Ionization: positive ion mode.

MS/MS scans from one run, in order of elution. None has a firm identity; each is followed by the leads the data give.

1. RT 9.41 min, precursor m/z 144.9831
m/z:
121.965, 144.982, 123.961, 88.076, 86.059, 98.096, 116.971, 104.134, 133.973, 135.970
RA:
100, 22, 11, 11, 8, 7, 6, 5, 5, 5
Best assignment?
Ion formula probably C5H2N2NaS+. Some main peaks are unassigned, so the spectrum may be mixed.

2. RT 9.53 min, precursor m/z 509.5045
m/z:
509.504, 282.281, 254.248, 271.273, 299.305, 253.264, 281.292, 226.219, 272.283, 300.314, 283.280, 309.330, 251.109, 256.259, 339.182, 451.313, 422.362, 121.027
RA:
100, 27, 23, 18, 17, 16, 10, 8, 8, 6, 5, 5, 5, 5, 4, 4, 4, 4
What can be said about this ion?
Ion formula probably C32H65N2O2+.

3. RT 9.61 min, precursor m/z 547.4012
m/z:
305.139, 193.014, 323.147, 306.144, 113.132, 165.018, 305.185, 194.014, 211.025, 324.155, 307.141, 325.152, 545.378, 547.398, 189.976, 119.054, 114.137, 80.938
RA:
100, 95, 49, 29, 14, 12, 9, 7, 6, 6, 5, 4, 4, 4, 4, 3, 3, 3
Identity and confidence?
Ion C33H55O6+, likely [M+H]+ of C33H54O6; structure open. Class: Benzene and substituted derivatives. This scan alone may not settle the call.
Assigned peaks: 113.132 = C8H17+ | 165.018 = C8H5O4+ | 305.139 = C17H21O5+ | 323.147 = C17H23O6+ | 547.398 = C33H55O6+ precursor
Ranked candidates for C33H54O6 [M+H]+: 19% Tris(2-ethylhexyl)trimellitate, CCCCC(CC)COC(=O)c1ccc(C(=O)OCC(CC)CCCC)c(C(=O)OCC(CC)CCCC)c1 | 17% trioctyl benzene-1,2,4-tricarboxylate, CCCCCCCCOC(=O)c1ccc(C(=O)OCCCCCCCC)c(C(=O)OCCCCCCCC)c1 | 64% other

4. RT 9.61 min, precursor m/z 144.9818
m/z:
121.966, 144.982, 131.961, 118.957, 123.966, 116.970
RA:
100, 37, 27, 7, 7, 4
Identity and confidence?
Likely inorganic or metal-containing ion.

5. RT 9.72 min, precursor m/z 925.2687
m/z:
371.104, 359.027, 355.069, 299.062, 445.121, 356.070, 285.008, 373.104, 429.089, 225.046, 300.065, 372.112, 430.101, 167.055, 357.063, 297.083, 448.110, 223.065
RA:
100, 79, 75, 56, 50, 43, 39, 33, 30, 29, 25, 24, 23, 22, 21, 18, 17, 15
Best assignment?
Likely siloxane background ion.

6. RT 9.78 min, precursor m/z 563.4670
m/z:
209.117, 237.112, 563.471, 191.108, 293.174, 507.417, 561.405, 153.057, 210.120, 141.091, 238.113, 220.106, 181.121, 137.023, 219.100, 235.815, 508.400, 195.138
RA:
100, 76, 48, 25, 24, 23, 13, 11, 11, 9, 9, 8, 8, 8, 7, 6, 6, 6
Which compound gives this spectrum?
Ranked ion formulas (unconfirmed): C35H63O5+, score 0.68. If right, neutral C35H62O5, [M+H]+. If C35H63O5+: main product ions: 293.174 C17H25O4+, 237.112 C13H17O4+, 209.117 C12H17O3+, 195.138 C12H19O2+, 141.091 C8H13O2+, 137.023 C7H5O3+.

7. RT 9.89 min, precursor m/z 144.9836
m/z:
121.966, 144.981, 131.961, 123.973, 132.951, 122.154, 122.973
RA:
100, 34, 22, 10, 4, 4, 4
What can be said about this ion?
Likely inorganic or metal-containing ion.

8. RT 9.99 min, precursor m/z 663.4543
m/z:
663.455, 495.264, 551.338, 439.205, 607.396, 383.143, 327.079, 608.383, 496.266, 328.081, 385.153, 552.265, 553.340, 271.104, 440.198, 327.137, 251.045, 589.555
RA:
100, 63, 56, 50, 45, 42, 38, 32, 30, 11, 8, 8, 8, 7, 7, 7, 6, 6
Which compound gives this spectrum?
Ion C42H64O4P+, likely [M+H]+ of C42H63O4P; structure open.

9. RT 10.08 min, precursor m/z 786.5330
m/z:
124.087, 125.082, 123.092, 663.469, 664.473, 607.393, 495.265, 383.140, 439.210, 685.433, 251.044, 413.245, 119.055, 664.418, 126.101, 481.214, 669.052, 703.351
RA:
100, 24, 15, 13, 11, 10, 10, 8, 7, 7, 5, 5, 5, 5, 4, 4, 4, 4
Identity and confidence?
By mass alone: 125.082 C5H9N4+, 123.092 C7H11N2+.

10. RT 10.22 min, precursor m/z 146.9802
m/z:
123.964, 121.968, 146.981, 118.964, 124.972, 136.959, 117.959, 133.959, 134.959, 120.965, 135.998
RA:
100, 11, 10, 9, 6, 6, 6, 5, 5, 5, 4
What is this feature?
Likely inorganic or metal-containing ion.

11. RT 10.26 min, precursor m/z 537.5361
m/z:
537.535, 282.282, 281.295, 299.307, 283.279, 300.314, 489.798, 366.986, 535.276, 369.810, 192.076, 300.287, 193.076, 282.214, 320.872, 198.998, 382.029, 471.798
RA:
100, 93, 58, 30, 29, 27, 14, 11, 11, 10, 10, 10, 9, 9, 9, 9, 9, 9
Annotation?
Ion formula probably C34H69N2O2+. This scan alone may not settle the call.

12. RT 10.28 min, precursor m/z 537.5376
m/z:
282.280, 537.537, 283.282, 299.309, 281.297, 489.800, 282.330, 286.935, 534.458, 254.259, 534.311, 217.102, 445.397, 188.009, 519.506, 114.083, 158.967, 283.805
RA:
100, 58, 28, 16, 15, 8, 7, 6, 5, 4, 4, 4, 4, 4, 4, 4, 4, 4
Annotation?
Ion formula probably C34H69N2O2+. This scan alone may not settle the call.
Assigned peaks: 282.280 = C18H36NO+ | 537.537 = C34H69N2O2+ precursor
Ranked candidates for C34H68N2O2 [M+H]+: 31% N-[2-(hexadecanoylamino)ethyl]hexadecanamide, CCCCCCCCCCCCCCCC(=O)NCCNC(=O)CCCCCCCCCCCCCCC | 7% 2-hexyl-N-[2-(2-hexyldecanoylamino)ethyl]decanamide, CCCCCCCCC(CCCCCC)C(=O)NCCNC(=O)C(CCCCCC)CCCCCCCC | 62% other

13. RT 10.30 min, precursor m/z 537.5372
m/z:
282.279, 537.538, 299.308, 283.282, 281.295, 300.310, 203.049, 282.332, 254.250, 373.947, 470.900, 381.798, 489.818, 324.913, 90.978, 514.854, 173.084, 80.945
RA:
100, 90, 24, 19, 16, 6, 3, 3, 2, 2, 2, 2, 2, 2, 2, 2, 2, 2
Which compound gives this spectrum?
Ranked ion formulas (unconfirmed): C34H69N2O2+, score 0.28.

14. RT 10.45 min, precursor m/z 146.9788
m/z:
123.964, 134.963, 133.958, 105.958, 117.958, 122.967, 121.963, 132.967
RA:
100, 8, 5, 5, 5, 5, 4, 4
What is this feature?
Likely inorganic or metal-containing ion.
